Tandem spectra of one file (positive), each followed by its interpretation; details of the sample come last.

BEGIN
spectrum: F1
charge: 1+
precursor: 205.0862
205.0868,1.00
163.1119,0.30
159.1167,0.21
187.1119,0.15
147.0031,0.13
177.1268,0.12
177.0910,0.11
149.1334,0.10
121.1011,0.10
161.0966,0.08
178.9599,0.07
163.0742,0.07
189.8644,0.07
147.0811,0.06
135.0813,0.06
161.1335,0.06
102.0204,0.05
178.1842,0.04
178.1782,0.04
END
Ion formula probably C12H13O3+. This scan alone may not settle the call. It comes off at 12.6 min.

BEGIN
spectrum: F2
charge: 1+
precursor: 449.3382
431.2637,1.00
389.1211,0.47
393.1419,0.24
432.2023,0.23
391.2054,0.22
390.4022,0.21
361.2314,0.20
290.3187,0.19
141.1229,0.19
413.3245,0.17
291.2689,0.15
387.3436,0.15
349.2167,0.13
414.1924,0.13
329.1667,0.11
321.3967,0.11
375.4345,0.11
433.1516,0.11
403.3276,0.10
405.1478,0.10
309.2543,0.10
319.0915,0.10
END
Composition C26H45N2O4+; not identified further. This scan alone may not settle the call. It comes off at 11.9 min.

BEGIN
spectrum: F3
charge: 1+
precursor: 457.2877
401.2250,1.00 C24H34O3P+ loss of C4H8
345.1622,0.56 C20H26O3P+
457.2876,0.41 C28H42O3P+ precursor
289.0996,0.04
END
Ion C28H42O3P+, likely [M+H]+ of C28H41O3P; structure open. It comes off at 12.3 min.
Possible structures for C28H41O3P [M+H]+ (probability): CC(C)(C)c1cc(C(C)(C)C)c2op(O)oc3c(C(C)(C)C)cc(C(C)(C)C)cc3c2c1, p=0.27 | not listed, p=0.73

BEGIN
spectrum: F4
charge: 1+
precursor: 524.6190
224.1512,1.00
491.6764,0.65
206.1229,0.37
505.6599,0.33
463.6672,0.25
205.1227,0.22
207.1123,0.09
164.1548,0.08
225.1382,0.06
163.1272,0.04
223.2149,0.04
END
Reads as inorganic or metal-containing ion. This scan alone may not settle the call. It comes off at 11.8 min.

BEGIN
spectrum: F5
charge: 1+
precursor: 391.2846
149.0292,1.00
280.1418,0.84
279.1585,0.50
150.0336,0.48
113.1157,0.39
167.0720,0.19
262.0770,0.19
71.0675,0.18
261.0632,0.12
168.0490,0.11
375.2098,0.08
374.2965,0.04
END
Ion formula probably C24H39O4+. Some main peaks are unassigned, so the spectrum may be mixed. It comes off at 11.7 min.

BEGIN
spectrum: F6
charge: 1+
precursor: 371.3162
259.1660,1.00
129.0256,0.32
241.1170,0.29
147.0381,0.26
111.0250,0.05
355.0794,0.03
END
Composition C22H43O4+; not identified further. This scan alone may not settle the call. Some main peaks are unassigned, so the spectrum may be mixed. It comes off at 11.9 min.

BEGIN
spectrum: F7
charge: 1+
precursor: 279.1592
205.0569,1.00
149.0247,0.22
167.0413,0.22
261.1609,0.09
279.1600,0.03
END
Composition C16H23O4+; not identified further. This scan alone may not settle the call. Some main peaks are unassigned, so the spectrum may be mixed. It comes off at 11.7 min.

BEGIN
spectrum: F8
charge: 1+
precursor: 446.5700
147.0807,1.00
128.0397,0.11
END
Reads as siloxane background ion. This scan alone may not settle the call. It comes off at 11.7 min.

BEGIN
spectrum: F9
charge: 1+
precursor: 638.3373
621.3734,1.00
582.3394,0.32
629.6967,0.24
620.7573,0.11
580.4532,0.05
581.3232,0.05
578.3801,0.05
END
Ion formula probably C33H54NO7P2+. Another ion of the same compound would help confirm this. Some main peaks are unassigned, so the spectrum may be mixed. It comes off at 12.1 min.

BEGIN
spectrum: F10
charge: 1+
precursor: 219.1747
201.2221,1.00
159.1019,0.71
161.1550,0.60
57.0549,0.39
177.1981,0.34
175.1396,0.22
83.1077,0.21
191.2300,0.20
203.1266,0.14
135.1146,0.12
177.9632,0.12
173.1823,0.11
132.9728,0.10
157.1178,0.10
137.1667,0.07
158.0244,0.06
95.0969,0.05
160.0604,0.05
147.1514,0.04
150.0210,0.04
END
Ion formula probably C15H23O+. This scan alone may not settle the call. It comes off at 12.5 min.

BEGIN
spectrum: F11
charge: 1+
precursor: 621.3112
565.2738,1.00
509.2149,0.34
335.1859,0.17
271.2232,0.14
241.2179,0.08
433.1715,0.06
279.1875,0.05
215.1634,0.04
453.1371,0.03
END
Composition C33H51O7P2+; not identified further. This scan alone may not settle the call. Some main peaks are unassigned, so the spectrum may be mixed. It comes off at 12.0 min.

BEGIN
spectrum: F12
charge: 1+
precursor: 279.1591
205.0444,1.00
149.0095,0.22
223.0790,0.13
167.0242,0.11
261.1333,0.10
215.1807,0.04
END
Ion formula probably C16H23O4+. This scan alone may not settle the call. Some main peaks are unassigned, so the spectrum may be mixed. It comes off at 12.1 min.

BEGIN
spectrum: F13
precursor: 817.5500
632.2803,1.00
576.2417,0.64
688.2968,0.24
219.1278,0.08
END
Ion formula probably C48H73N4O7+. This scan alone may not settle the call. Some main peaks are unassigned, so the spectrum may be mixed. It comes off at 12.0 min.

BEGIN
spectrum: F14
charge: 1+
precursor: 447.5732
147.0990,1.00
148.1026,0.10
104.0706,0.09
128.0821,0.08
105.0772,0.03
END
Fragments with one fitting formula: 128.0821 C5H10N3O+, 104.0706 C4H10NO2+. It comes off at 11.7 min.

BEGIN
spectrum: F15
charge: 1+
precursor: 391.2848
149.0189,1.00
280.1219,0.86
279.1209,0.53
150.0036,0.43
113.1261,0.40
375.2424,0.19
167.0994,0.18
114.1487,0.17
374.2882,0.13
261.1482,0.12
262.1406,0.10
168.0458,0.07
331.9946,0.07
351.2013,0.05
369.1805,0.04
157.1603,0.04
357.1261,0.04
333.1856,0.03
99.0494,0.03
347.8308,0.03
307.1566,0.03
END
Ion formula probably C24H39O4+. Some main peaks are unassigned, so the spectrum may be mixed. It comes off at 12.4 min.

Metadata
Mass spectrometer: LTQ Velos ETD
Method: LC-MS/MS lipidomics, positive mode
Run type: pooled QC
Data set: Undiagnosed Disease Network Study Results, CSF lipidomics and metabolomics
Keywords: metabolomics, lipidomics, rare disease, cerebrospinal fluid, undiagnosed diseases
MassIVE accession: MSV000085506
